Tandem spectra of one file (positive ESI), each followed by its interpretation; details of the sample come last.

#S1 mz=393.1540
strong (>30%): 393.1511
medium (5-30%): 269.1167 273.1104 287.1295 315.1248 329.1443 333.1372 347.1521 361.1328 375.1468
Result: The ion is C20H25O8+. This scan alone may not settle the call. It comes off at 5.3 min.

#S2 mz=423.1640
strong (>30%): 423.1634 [precursor]
weak (<5%): 363.1531 405.1515 [C21H25O8+ loss of H2O]
Result: The ion is C21H27O9+. This scan alone may not settle the call. It comes off at 5.5 min.

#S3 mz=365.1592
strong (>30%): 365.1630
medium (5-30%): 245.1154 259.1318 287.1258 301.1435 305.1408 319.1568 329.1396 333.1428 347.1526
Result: Losses from the precursor: CH2O2 + H2O to 301.1435. It comes off at 4.8 min.

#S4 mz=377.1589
strong (>30%): 377.1578 [precursor]
medium (5-30%): 257.1164 [C16H17O3+] 271.1317 [C17H19O3+] 299.1276 [C18H19O4+ loss of C2H6O3] 303.1247 313.1437 [C19H21O4+ loss of CH2O2 + H2O] 317.1404 331.1550 345.1395 359.1523
Result: C20H25O7+; most likely C20H24O7 as [M+H]+. No structure assigned. It comes off at 5.2 min.

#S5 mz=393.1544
strong (>30%): 393.1528 [precursor]
medium (5-30%): 269.1163 [C17H17O3+] 287.1268 [C17H19O4+] 297.1116 [C18H17O4+ loss of C2H8O4] 315.1234 329.1382 [C19H21O5+ loss of CH2O2 + H2O] 333.1371 347.1502 361.1352 375.1447
Result: C20H25O8+; most likely C20H24O8 as [M+H]+. No structure assigned. It comes off at 4.9 min.

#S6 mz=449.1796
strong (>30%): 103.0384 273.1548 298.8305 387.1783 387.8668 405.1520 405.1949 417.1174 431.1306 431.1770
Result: Ion formula probably C23H29O9+. This scan alone may not settle the call. It comes off at 5.2 min.

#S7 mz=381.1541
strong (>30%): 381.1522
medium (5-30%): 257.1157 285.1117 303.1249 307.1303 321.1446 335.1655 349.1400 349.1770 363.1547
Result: Ion formula probably C19H25O8+. This scan alone may not settle the call. It comes off at 4.7 min.

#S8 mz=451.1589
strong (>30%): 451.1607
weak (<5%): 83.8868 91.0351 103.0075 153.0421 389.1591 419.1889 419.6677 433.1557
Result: The ion is C22H27O10+. This scan alone may not settle the call. It comes off at 4.5 min.

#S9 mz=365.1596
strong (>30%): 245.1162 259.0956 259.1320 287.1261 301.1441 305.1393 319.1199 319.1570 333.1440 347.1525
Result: Losses from the precursor: C2H4O2 to 305.1393, CH2O2 + H2O to 301.1441. It comes off at 4.8 min.

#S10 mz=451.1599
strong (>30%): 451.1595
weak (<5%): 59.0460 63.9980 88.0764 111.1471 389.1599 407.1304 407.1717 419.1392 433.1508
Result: The ion is C22H27O10+. This scan alone may not settle the call. It comes off at 4.6 min.

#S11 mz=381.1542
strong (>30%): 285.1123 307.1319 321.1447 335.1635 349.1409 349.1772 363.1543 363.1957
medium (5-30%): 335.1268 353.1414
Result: The ion is C19H25O8+. This scan alone may not settle the call. It comes off at 4.4 min.

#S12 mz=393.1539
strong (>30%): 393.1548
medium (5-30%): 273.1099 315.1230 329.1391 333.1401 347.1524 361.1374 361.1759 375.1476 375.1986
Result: The ion is C20H25O8+. This scan alone may not settle the call. It comes off at 4.7 min.

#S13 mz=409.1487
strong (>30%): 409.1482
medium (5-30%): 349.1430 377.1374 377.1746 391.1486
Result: The ion is C20H25O9+. This scan alone may not settle the call. It comes off at 4.4 min.

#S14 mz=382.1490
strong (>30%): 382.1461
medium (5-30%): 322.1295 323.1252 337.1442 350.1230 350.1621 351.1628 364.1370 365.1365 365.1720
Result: Losses from the precursor: H2O to 364.1370, CH4O to 350.1230. It comes off at 3.9 min.

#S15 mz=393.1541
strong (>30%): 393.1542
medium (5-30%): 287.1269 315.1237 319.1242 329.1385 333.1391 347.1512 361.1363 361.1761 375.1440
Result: C20H25O8+; most likely C20H24O8 as [M+H]+. No structure assigned. It comes off at 4.7 min.

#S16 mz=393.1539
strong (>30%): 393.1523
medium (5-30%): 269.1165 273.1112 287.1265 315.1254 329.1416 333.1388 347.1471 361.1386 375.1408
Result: C20H25O8+; most likely C20H24O8 as [M+H]+. No structure assigned. It comes off at 5.2 min.

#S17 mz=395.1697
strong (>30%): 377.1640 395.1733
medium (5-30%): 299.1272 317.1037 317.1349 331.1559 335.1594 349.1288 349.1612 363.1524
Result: C20H27O8+; most likely C20H26O8 as [M+H]+. No structure assigned. It comes off at 5.0 min.

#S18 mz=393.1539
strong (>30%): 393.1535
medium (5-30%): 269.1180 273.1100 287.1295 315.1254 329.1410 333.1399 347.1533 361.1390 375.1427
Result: The ion is C20H25O8+. This scan alone may not settle the call. It comes off at 4.9 min.

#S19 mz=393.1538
strong (>30%): 393.1514 [precursor]
medium (5-30%): 269.1168 [C17H17O3+] 287.1277 [C17H19O4+] 315.1235 329.1422 333.1355 343.1628 347.1514 361.1361 375.1416 [C20H23O7+ loss of H2O]
Result: C20H25O8+; most likely C20H24O8 as [M+H]+. No structure assigned. This scan alone may not settle the call. It comes off at 5.4 min.
Possible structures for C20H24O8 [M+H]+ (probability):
CC1C(=O)OC2CC34C5CC(C(C)(C)C)C36CC(=O)OC6OC4(C(=O)O5)C21O, p=7%
CC1C(=O)OC2C1C13OC4OC(=O)CC45C(C(C)(C)C)CC(OC1=O)C35C2O, p=4%
CC1C(=O)OC2CC34C5CC(C(C)(C)C)C36C(OC(=O)C6O)OC4(C(=O)O5)C21, p=3%
other, p=86%

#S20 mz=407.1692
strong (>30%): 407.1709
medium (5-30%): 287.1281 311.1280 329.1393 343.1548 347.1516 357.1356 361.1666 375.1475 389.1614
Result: C21H27O8+; most likely C21H26O8 as [M+H]+. No structure assigned. It comes off at 5.6 min.

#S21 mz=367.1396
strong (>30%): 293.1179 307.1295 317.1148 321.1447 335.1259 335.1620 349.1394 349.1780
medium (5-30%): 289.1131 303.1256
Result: Likely metal adduct ion. It comes off at 4.0 min.

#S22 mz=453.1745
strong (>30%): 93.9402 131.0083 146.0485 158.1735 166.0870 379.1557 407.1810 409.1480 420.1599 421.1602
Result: Ion formula probably C22H29O10+. This ion alone may not settle the call. It comes off at 4.5 min.

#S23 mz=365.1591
strong (>30%): 365.1588 [precursor]
medium (5-30%): 245.1165 [C15H17O3+] 259.1322 [C16H19O3+] 287.1284 301.1437 [C18H21O4+ loss of CH2O2 + H2O] 305.1409 319.1530 [C18H23O5+ loss of CH2O2] 329.1391 333.1383 347.1511
Result: C19H25O7+; most likely C19H24O7 as [M+H]+. No structure assigned. It comes off at 5.4 min.

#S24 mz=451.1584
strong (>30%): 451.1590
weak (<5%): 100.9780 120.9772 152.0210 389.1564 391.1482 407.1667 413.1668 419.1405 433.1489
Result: The ion is C22H27O10+. This scan alone may not settle the call. It comes off at 4.7 min.

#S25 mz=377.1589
strong (>30%): 377.1570 [precursor]
medium (5-30%): 257.1161 [C16H17O3+] 271.1324 [C17H19O3+] 299.1274 [C18H19O4+ loss of C2H6O3] 303.1239 313.1438 317.1396 331.1546 345.1381 359.1500
Result: C20H25O7+; most likely C20H24O7 as [M+H]+. No structure assigned. It comes off at 5.4 min.

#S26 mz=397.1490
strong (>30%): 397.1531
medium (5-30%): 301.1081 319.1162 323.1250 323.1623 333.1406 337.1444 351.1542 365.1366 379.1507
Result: Not annotated. It comes off at 4.5 min.

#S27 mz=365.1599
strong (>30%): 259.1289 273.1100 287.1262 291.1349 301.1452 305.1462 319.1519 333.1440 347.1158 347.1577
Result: Likely metal adduct ion. It comes off at 4.6 min.

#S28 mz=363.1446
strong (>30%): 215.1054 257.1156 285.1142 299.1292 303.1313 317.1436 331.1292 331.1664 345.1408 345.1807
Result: Losses from the precursor: CH2O2 + H2O to 299.1292. It comes off at 4.4 min.

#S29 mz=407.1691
strong (>30%): 407.1710 [precursor]
medium (5-30%): 283.1326 [C18H19O3+] 301.1437 [C18H21O4+] 315.1241 329.1385 [C19H21O5+ loss of C2H6O3] 343.1546 347.1516 361.1672 375.1504 389.1614
Result: C21H27O8+; most likely C21H26O8 as [M+H]+. No structure assigned. It comes off at 5.5 min.

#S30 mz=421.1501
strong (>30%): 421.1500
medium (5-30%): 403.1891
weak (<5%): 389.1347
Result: Ion formula probably C21H25O9+. This scan alone may not settle the call. It comes off at 4.2 min.

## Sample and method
Source given for the study: environmental samples
Instrument: Q Exactive
Setting: Eastern Tropical North Pacific, deep water (>500 m)
Material: deep seawater dissolved organic matter
Study: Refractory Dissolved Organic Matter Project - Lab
Keywords: dissolved organic matter
Repository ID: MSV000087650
